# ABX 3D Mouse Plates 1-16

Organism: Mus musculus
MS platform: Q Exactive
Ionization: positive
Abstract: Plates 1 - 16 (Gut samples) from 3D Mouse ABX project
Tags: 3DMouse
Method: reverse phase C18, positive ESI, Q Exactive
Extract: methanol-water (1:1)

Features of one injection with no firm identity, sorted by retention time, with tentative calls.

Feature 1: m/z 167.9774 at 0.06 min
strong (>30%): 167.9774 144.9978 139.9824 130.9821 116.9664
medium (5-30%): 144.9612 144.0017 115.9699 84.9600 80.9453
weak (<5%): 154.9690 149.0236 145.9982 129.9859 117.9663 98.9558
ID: Reads as inorganic or metal-containing ion. (p = 0.80)

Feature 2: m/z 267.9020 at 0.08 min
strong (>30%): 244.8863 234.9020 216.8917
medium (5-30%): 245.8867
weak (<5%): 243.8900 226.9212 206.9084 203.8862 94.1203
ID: Reads as inorganic or metal-containing ion. (p = 0.80)

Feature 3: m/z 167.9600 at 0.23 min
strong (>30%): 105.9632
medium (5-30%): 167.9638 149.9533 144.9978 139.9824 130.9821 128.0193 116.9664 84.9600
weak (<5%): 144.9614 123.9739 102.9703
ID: Reads as inorganic or metal-containing ion. (p = 0.80)

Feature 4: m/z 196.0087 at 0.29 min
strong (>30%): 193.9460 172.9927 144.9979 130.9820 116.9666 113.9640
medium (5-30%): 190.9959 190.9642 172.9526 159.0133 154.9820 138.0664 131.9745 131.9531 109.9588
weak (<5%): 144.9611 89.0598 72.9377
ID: Reads as inorganic or metal-containing ion. (p = 0.80)

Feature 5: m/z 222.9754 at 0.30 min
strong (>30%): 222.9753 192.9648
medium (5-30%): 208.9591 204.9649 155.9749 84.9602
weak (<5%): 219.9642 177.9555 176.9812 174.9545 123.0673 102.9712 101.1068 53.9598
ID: Reads as inorganic or metal-containing ion. (p = 0.80)

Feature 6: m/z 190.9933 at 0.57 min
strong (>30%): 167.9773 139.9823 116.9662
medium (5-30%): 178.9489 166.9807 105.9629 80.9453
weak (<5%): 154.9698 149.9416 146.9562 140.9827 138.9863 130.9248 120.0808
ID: Reads as inorganic or metal-containing ion. (p = 0.80)

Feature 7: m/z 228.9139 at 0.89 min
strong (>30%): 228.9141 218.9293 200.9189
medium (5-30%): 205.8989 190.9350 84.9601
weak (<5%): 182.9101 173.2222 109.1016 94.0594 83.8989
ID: Reads as inorganic or metal-containing ion. (p = 0.80)

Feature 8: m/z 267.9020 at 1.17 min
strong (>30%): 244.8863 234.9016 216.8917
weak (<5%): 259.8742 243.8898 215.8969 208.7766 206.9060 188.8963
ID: Reads as inorganic or metal-containing ion. (p = 0.80)

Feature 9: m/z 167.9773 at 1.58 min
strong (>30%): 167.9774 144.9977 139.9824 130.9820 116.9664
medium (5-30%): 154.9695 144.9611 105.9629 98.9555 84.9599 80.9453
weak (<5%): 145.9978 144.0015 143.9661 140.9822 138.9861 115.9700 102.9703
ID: Reads as inorganic or metal-containing ion. (p = 0.80)

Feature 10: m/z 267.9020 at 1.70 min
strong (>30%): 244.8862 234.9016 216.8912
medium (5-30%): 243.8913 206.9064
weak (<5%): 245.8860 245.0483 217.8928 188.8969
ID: Reads as inorganic or metal-containing ion. (p = 0.80)

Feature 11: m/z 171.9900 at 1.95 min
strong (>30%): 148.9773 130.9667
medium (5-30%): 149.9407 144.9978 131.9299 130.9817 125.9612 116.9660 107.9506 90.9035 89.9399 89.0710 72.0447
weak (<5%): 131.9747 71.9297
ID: Reads as inorganic or metal-containing ion. (p = 0.80)

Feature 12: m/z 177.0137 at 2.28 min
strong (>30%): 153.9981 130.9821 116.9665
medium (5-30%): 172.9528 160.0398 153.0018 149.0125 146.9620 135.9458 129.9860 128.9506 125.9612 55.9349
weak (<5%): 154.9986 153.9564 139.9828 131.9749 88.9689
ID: Reads as inorganic or metal-containing ion. (p = 0.80)

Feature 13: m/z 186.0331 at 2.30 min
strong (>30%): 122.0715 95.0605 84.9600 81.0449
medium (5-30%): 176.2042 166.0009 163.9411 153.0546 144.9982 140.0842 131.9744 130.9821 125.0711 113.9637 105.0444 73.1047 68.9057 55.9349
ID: The ion is C6H8N3O2S+. This scan alone may not settle the call. (p = 0.98).
Peaks: 81.0449 C4H5N2+ | 95.0605 C5H7N2+ (CHNO2S lost) | 105.0444 C6H5N2+ (H3NO2S lost) | 113.9637 C3NO2S+ (C3H8N2 lost) | 122.0715 C6H8N3+ (O2S lost)

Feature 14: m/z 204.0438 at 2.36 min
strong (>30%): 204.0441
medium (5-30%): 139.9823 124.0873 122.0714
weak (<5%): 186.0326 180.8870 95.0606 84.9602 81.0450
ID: Likely formula C6H9N3O3S ([M+H]+, ion C6H10N3O3S+). (p = 0.86).
Peaks: 81.0450 C4H5N2+ | 95.0606 C5H7N2+ | 122.0714 C6H8N3+ (H2O3S lost) | 124.0873 C6H10N3+ (SO3 lost) | 186.0326 C6H8N3O2S+ (H2O lost) | 204.0441 C6H10N3O3S+ (precursor)
Candidates for C6H9N3O3S [M+H]+, with the chance of each: (4-amino-2-methylpyrimidin-5-yl)methanesulfonic acid, Cc1ncc(CS(=O)(=O)O)c(N)n1 (0.06) | (4,6-dimethylpyrimidin-2-yl)sulfamic acid, Cc1cc(C)nc(NS(=O)(=O)O)n1 (0.06) | other (0.88)

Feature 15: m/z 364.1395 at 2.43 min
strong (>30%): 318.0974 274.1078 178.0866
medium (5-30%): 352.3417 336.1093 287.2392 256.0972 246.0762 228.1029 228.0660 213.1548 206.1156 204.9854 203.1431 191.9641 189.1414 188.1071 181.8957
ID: Likely formula C18H21NO7 ([M+H]+, ion C18H22NO7+). (p = 0.90).
Peaks: 178.0866 C10H12NO2+ | 188.1071 C12H14NO+ | 203.1431 C14H19O+ | 228.0660 C13H10NO3+ | 228.1029 C14H14NO2+ | 246.0762 C13H12NO4+ | 256.0972 C15H14NO3+ | 274.1078 C15H16NO4+ (C3H6O3 lost) | 318.0974 C16H16NO6+ (C2H6O lost) | 336.1093 C16H18NO7+ (C2H4 lost)

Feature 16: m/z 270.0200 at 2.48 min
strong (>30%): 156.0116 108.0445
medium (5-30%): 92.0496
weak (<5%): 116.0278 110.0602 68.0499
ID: Not annotated.

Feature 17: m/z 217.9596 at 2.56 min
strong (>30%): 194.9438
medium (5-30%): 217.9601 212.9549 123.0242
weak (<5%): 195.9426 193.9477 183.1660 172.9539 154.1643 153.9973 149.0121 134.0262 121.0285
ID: Reads as inorganic or metal-containing ion. (p = 0.80)

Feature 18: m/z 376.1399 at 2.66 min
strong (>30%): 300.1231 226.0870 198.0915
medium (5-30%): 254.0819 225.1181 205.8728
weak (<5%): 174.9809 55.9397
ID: Likely formula C19H21NO7 ([M+H]+, ion C19H22NO7+). (p = 0.89).
Peaks: 198.0915 C13H12NO+ | 226.0870 C14H12NO2+ | 254.0819 C15H12NO3+ | 300.1231 C17H18NO4+ (C2H4O3 lost)

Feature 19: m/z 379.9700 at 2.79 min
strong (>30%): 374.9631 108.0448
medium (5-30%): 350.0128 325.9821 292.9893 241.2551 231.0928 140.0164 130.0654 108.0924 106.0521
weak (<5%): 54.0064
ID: No annotation.

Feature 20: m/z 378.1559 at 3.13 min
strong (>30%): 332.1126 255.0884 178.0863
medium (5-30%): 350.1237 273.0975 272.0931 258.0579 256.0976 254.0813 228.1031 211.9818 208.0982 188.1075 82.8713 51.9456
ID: Tentative formulas, best first: C19H24NO7+ (72% of fragment height).

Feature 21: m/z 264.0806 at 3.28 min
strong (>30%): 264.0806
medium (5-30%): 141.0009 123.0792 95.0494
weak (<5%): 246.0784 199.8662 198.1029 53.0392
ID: [M+H]+ of C12H13N3O2S, probably N-(4,6-dimethylpyrimidin-2-yl)benzenesulfonamide, Cc1cc(C)nc(NS(=O)(=O)c2ccccc2)n1. Class: Benzene and substituted derivatives. (p = 0.75).
Peaks: 53.0392 C4H5+ | 95.0494 C6H7O+ | 123.0792 C6H9N3+• | 141.0009 C6H5O2S+ (*S(=O)(=O)c1ccccc1) | 198.1029 C12H12N3+ (H2O2S lost) | 264.0806 C12H14N3O2S+ (precursor)
Candidates for C12H13N3O2S [M+H]+, with the chance of each: N-(4,6-dimethylpyrimidin-2-yl)benzenesulfonamide, Cc1cc(C)nc(NS(=O)(=O)c2ccccc2)n1 (0.75) | other (0.25)

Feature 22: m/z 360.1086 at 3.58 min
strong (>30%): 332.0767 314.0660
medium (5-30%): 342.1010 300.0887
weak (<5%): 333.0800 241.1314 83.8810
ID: Likely formula C18H17NO7 ([M+H]+, ion C18H18NO7+). (p = 0.78).
Peaks: 314.0660 C16H12NO6+ (C2H6O lost) | 332.0767 C16H14NO7+ (C2H4 lost)

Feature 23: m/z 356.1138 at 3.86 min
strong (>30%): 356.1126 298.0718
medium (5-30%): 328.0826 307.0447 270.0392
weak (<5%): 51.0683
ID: Mass differences fit C2H4 to 328.0826. Tentative formulas, best first: C19H18NO6+ (76% of fragment height).

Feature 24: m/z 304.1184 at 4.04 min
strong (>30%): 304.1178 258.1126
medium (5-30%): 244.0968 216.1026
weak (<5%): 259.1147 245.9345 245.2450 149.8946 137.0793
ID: Likely formula C16H17NO5 ([M+H]+, ion C16H18NO5+). (p = 0.88).
Peaks: 216.1026 C13H14NO2+ (C3H4O3 lost) | 244.0968 C14H14NO3+ (C2H4O2 lost) | 258.1126 C15H16NO3+ (CH2O2 lost) | 304.1178 C16H18NO5+ (precursor)

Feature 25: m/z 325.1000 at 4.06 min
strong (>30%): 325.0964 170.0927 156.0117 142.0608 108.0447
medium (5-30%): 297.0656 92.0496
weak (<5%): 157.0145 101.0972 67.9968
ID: Unassigned.
